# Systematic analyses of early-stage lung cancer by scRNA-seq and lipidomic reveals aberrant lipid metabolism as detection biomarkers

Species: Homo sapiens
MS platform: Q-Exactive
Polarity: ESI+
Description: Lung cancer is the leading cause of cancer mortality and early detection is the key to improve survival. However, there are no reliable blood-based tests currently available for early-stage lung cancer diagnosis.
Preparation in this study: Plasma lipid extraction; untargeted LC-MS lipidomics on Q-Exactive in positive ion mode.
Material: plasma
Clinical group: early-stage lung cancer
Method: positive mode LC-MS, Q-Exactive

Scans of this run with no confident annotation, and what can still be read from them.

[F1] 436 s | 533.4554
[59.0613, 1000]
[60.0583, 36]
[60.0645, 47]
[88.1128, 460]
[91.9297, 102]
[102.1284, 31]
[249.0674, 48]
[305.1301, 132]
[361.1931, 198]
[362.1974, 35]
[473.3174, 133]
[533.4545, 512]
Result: The ion is C32H62NaO4+. This ion alone may not settle the call. Some main peaks are unassigned, so the spectrum may be mixed.

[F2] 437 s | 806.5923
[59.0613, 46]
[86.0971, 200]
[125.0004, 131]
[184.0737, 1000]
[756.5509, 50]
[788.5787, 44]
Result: A weak lead: PC 35:1;O2, C43H84NO10P, [M+H]+. (p = 0.57).
Annotated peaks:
  86.0971 C5H12N+
  125.0004 C2H6O4P+
  788.5787 C43H83NO9P+ loss of H2O

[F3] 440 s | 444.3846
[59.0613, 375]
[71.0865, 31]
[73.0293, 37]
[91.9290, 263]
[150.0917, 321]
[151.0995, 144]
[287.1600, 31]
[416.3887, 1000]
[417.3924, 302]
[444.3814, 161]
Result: Tentative composition C29H50NO2+. This ion alone may not settle the call. (p = 0.80).
Annotated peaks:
  150.0917 C9H12NO+
  416.3887 C28H50NO+ loss of CO
  444.3814 C29H50NO2+ (precursor)

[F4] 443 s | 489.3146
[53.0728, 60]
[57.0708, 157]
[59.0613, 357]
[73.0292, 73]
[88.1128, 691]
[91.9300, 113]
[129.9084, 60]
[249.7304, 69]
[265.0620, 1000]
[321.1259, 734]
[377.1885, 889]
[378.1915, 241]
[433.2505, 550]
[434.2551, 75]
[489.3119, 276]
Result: Ion C29H46O4P+, likely [M+H]+ of C29H45O4P; structure open. Likely class: Organic phosphoric acids and derivatives. This scan alone may not settle the call. (p = 0.89).
Annotated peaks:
  57.0708 C4H9+
  265.0620 C13H14O4P+
  321.1259 C17H22O4P+
  377.1885 C21H30O4P+
  433.2505 C25H38O4P+ loss of C4H8
  489.3119 C29H46O4P+ (precursor)
Candidates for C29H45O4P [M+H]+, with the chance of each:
  bis(2,4-ditert-butylphenyl) methyl phosphate, COP(=O)(Oc1ccc(C(C)(C)C)cc1C(C)(C)C)Oc1ccc(C(C)(C)C)cc1C(C)(C)C: 0.30
  Cc1cc(C(C)(C)C)c(OP(=O)(O)Oc2ccc(C(C)(C)C)cc2C(C)(C)C)c(C(C)(C)C)c1 (in silico): 0.07
  none of these: 0.63

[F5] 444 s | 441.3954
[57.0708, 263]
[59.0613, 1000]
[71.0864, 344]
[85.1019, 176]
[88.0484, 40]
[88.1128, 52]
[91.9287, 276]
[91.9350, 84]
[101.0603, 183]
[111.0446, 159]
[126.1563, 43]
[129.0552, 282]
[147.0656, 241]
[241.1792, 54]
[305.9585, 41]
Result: Ion C27H53O4+, likely [M+H]+ of C27H52O4; structure open. Likely class: Fatty Acyls. (p = 0.89).
Annotated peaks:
  57.0708 C4H9+
  71.0864 C5H11+
  85.1019 C6H13+
  101.0603 C5H9O2+
  111.0446 C6H7O2+
  129.0552 C6H9O3+
  147.0656 C6H11O4+
  241.1792 C14H25O3+
Candidates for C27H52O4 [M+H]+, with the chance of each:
  CCCCCCCCCCCCCOC(=O)CCCCC(=O)OCCCCCCCC (in silico): 0.14
  none of these: 0.86

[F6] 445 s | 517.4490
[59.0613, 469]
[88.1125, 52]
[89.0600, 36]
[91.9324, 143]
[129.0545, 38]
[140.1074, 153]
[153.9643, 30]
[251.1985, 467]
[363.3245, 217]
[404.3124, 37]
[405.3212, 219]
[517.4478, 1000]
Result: Small ions: 89.0600 C4H9O2+, 88.1125 C5H14N+, 59.0613 C2H7N2+. Formula: undetermined. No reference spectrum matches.

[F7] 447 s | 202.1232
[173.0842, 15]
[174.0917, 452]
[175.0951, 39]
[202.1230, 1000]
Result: Tentatively 6-ethoxy-2,4-dimethylquinoline, CCOc1ccc2nc(C)cc(C)c2c1 (C13H15NO, [M+H]+). (p = 0.66).
Annotated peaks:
  174.0917 C11H12NO+ loss of C2H4
  202.1230 C13H16NO+ (precursor)
Candidates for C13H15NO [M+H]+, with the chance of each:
  6-ethoxy-2,4-dimethylquinoline, CCOc1ccc2nc(C)cc(C)c2c1: 0.66
  none of these: 0.34

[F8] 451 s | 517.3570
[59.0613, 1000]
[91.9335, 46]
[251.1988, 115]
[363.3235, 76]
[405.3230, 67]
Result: Tentative composition C30H50N2O3P+. This ion alone may not settle the call. (p = 0.54).
Annotated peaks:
  59.0613 C2H7N2+

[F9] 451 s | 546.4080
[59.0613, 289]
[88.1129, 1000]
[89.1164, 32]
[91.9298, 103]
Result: Small ions: 88.1129 C5H14N+, 59.0613 C2H7N2+. Formula: undetermined. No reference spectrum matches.

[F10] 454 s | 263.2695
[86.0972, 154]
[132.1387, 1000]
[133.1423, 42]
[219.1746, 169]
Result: Tentative composition C14H35N2O2+. (p = 0.78).
Annotated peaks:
  86.0972 C5H12N+
  132.1387 C7H18NO+

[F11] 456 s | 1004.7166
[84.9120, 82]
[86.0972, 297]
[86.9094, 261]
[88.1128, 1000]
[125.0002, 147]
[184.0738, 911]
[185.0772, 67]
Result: Small ions: 88.1128 C5H14N+, 86.0972 C5H12N+. Formula: undetermined. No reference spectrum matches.

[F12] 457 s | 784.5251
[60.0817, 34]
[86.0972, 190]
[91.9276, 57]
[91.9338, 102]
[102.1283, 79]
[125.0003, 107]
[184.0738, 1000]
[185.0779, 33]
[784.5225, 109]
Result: Small ions: 102.1283 C6H16N+, 86.0972 C5H12N+. Formula: undetermined. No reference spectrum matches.

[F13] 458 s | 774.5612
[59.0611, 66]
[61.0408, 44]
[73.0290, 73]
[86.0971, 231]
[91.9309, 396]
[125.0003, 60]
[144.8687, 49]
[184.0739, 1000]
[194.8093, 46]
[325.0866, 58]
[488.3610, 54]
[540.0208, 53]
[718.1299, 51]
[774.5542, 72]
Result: Probably PC 34:2;O, C42H80NO9P, as [M+H]+. (p = 0.85).
Annotated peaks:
  73.0290 C3H5O2+
  86.0971 C5H12N+
  125.0003 C2H6O4P+

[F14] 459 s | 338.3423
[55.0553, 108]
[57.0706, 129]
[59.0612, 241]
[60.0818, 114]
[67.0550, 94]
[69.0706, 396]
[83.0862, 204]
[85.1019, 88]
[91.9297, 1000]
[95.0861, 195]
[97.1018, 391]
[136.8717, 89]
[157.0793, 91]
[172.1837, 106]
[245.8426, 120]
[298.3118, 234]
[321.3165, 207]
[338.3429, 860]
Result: The ion is C22H44NO+. (p = 1.00).
Annotated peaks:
  55.0553 C4H7+
  57.0706 C4H9+
  60.0818 C3H10N+
  67.0550 C5H7+
  69.0706 C5H9+
  83.0862 C6H11+
  85.1019 C6H13+
  95.0861 C7H11+
  97.1018 C7H13+
  298.3118 C19H40NO+ loss of C3H4
  321.3165 C22H41O+ loss of NH3
  338.3429 C22H44NO+ (precursor)

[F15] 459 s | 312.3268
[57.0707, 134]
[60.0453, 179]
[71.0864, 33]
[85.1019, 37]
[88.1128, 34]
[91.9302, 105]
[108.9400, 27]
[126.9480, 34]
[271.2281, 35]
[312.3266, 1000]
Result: Tentatively N-octadecylacetamide, CCCCCCCCCCCCCCCCCCNC(C)=O or a related isomer (C20H41NO, [M+H]+). (p = 0.51).
Annotated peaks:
  57.0707 C4H9+
  60.0453 C2H6NO+
  71.0864 C5H11+
  85.1019 C6H13+
  88.1128 C5H14N+
  312.3266 C20H42NO+ (precursor)
Candidates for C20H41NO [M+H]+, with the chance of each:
  N-octadecylacetamide, CCCCCCCCCCCCCCCCCCNC(C)=O: 0.39
  none of these: 0.61

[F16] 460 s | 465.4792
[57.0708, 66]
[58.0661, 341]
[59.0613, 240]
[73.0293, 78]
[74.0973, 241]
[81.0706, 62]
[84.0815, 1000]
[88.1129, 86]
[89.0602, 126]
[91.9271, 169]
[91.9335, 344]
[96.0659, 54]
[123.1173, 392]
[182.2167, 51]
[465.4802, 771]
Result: Tentative composition C30H61N2O+. (p = 0.57).
Annotated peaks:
  57.0708 C4H9+
  58.0661 C3H8N+
  59.0613 C2H7N2+
  74.0973 C4H12N+
  81.0706 C6H9+
  84.0815 C5H10N+
  88.1129 C5H14N+
  123.1173 C9H15+
  465.4802 C30H61N2O+ (precursor)

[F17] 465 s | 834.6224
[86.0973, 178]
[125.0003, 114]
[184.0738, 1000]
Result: Tentative composition C45H89NO10P+. Likely class: Glycerophospholipids. (p = 0.88).
Annotated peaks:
  86.0973 C5H12N+
  125.0003 C2H6O4P+

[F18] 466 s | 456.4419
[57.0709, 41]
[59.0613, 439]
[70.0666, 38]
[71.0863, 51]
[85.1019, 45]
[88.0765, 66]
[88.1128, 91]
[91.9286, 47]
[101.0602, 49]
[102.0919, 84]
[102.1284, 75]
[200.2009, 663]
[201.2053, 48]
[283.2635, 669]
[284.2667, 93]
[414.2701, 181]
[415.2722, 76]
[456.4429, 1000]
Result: Tentative composition C28H58NO3+. (p = 0.89).
Annotated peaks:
  57.0709 C4H9+
  71.0863 C5H11+
  85.1019 C6H13+
  101.0602 C5H9O2+
  200.2009 C12H26NO+
  283.2635 C18H35O2+
  456.4429 C28H58NO3+ (precursor)

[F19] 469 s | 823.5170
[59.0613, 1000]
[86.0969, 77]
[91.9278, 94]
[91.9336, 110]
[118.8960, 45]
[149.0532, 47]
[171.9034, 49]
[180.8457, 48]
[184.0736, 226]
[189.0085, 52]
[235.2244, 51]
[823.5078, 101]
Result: Small ions: 86.0969 C5H12N+, 59.0613 C2H7N2+. Formula: undetermined. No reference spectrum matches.

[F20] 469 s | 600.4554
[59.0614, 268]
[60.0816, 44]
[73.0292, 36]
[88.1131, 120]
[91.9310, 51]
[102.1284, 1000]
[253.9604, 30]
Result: Small ions: 102.1284 C6H16N+, 88.1131 C5H14N+, 59.0614 C2H7N2+. Formula: undetermined. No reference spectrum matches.

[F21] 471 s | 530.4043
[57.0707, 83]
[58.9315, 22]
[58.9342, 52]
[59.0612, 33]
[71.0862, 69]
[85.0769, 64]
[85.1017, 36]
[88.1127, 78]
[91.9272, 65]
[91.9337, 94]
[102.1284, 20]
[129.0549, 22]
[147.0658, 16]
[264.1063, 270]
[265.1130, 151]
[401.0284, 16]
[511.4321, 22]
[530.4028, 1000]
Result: Small ions: 102.1284 C6H16N+, 88.1127 C5H14N+, 85.1017 C6H13+, 85.0769 C4H9N2+, 71.0862 C5H11+, 59.0612 C2H7N2+, 57.0707 C4H9+. Formula: undetermined. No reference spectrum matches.

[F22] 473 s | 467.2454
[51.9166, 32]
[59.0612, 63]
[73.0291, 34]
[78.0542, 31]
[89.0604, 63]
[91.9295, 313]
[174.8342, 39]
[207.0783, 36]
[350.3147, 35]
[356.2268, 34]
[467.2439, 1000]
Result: Small ions: 89.0604 C4H9O2+, 78.0542 C2H8NO2+, 73.0291 C3H5O2+, 59.0612 C2H7N2+. Formula: undetermined. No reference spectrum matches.

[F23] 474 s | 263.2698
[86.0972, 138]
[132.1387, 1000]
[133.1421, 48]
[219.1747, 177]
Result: Tentative composition C14H35N2O2+. (p = 0.78).
Annotated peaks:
  86.0972 C5H12N+
  132.1387 C7H18NO+

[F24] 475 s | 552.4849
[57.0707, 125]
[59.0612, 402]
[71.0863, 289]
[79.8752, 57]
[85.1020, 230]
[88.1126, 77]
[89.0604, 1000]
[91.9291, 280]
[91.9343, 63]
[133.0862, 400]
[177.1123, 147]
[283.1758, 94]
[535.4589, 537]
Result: Tentatively CCCCCCCCCCCCCCCCCCOCCOCCOCCOCCOCCOCCO or a related isomer (C30H62O7, [M+NH4]+). (p = 0.65).
Annotated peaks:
  57.0707 C4H9+
  71.0863 C5H11+
  85.1020 C6H13+
  283.1758 C12H27O7+
  535.4589 C30H63O7+ loss of NH3
Candidates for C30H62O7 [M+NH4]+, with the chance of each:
  CCCCCCCCCCCCCCCCCCOCCOCCOCCOCCOCCOCCO: 0.65
  none of these: 0.35

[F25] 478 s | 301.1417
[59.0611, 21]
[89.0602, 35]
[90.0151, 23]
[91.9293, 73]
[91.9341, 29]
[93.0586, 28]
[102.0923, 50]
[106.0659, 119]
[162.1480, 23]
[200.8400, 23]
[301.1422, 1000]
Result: Small ions: 106.0659 C7H8N+, 89.0602 C4H9O2+, 59.0611 C2H7N2+. Formula: undetermined. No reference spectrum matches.
